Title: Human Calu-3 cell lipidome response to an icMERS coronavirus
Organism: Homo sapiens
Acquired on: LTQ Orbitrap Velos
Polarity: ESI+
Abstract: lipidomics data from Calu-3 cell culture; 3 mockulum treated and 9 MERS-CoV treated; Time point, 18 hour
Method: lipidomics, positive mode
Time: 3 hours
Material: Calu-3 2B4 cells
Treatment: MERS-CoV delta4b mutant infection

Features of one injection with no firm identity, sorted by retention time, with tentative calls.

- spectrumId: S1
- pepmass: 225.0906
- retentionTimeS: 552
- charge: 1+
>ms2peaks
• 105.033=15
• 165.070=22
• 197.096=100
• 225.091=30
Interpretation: [M+H-H2O]+ of C15H14O3; best candidate, uncertain: methyl 2-hydroxy-2,2-diphenylacetate, COC(=O)C(O)(c1ccccc1)c1ccccc1.
Annotated peaks: 105.033: C7H5O+ | 165.070: C13H9+ (C2H4O2 lost) | 197.096: C14H13O+ (CO lost) | 225.091: C15H13O2+ precursor
Chance of each structure for C15H14O3 [M+H-H2O]+: methyl 2-hydroxy-2,2-diphenylacetate, COC(=O)C(O)(c1ccccc1)c1ccccc1, p=0.69 | not listed, p=0.31

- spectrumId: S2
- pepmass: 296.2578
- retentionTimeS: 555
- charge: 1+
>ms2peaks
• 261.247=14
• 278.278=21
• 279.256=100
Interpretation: Composition C18H34NO2+; not identified further. This scan alone may not settle the call.

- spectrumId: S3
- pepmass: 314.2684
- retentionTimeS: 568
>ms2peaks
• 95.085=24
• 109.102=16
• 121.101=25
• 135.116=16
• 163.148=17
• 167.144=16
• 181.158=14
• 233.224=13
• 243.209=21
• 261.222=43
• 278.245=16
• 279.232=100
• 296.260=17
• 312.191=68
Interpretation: C18H36NO3+; most likely C18H32O3 as [M+NH4]+. No structure assigned.
Annotated peaks: 95.085: C7H11+ | 109.102: C8H13+ | 121.101: C9H13+ | 135.116: C10H15+ | 163.148: C12H19+ | 167.144: C11H19O+ | 181.158: C12H21O+ | 261.222: C18H29O+ (2 H2O + NH3 lost) | 279.232: C18H31O2+ (H2O + NH3 lost)

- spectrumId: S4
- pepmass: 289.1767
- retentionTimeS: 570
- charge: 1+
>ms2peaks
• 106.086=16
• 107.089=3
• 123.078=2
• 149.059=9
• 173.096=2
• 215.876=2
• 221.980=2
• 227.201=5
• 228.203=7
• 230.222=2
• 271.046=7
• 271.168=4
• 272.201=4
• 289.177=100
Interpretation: Composition C16H26NaO3+; not identified further. Another ion of the same compound would help confirm this.

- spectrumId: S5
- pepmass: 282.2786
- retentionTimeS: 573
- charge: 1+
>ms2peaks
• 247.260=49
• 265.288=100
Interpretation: Composition C18H36NO+; not identified further. This scan alone may not settle the call. Much of the strong signal is not assigned to this ion.

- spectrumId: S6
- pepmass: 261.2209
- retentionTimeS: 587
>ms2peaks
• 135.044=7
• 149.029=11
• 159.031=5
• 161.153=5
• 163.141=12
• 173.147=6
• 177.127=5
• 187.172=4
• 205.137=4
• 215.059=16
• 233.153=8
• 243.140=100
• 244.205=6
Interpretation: Composition C18H29O+; not identified further. This scan alone may not settle the call. Much of the strong signal is not assigned to this ion.

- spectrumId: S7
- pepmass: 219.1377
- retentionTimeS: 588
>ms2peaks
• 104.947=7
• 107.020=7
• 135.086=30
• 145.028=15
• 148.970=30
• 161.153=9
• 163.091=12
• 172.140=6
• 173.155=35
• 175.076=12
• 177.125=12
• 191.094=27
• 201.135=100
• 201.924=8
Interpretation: Composition C14H19O2+; not identified further. This scan alone may not settle the call. Much of the strong signal is not assigned to this ion.

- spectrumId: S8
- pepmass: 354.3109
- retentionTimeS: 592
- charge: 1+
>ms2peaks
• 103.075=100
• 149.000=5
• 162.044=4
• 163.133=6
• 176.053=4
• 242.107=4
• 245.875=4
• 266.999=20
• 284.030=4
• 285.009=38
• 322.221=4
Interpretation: Reads as siloxane background ion. This scan alone may not settle the call.

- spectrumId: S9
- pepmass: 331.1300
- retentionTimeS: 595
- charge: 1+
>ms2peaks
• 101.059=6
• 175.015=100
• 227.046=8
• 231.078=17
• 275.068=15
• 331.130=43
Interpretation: Best ion formula, uncertain: C15H24O6P+.
Annotated peaks: 101.059: C5H9O2+ | 175.015: C6H8O4P+ | 227.046: C10H12O4P+ | 231.078: C10H16O4P+ | 275.068: C11H16O6P+ (C4H8 lost) | 331.130: C15H24O6P+ precursor
Chance of each structure for C15H23O6P [M+H]+: CCCCOP(=O)(OCC1(CO)COC1)Oc1ccccc1 (in silico), p=0.15 | not listed, p=0.85

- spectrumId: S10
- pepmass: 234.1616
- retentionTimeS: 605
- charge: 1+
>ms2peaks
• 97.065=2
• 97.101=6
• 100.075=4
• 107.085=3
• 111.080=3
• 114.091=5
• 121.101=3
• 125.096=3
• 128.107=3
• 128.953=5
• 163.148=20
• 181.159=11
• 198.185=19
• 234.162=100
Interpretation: Best ion formula, uncertain: C12H25ClNO+.
Annotated peaks: 97.065: C6H9O+ | 97.101: C7H13+ | 100.075: C5H10NO+ | 107.085: C8H11+ | 111.080: C7H11O+ | 114.091: C6H12NO+ | 121.101: C9H13+ | 125.096: C8H13O+ | 128.107: C7H14NO+ | 198.185: C12H24NO+ (HCl lost) | 234.162: C12H25ClNO+ precursor

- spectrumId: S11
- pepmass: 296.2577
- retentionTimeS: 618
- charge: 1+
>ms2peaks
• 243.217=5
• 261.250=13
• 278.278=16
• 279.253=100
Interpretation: Best ion formula, uncertain: C18H34NO2+. Another ion of the same compound would help confirm this. Much of the strong signal is not assigned to this ion.

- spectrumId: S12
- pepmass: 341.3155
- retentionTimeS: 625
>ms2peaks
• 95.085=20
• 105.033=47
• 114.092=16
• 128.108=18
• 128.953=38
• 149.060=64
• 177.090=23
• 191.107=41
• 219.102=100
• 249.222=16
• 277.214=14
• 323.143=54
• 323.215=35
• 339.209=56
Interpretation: Best ion formula, uncertain: C20H41N2O2+. This scan alone may not settle the call.

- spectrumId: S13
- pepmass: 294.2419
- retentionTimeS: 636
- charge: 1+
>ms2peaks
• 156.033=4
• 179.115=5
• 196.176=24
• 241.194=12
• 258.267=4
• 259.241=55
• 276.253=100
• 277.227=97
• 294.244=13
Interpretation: Composition C18H32NO2+; not identified further. This scan alone may not settle the call. Much of the strong signal is not assigned to this ion.

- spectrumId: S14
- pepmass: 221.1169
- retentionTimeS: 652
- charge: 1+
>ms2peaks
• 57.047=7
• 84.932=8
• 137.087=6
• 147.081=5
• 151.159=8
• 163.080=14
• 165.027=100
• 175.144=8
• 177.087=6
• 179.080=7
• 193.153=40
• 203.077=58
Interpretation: Composition C13H17O3+; not identified further. This scan alone may not settle the call. Much of the strong signal is not assigned to this ion.

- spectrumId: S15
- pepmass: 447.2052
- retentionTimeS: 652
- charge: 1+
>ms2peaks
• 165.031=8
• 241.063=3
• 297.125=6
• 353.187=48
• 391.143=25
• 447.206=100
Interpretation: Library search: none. Tentative formulas, best first: C21H37O6P2+, score 0.31. Neutral losses: C4H8 to 391.143.
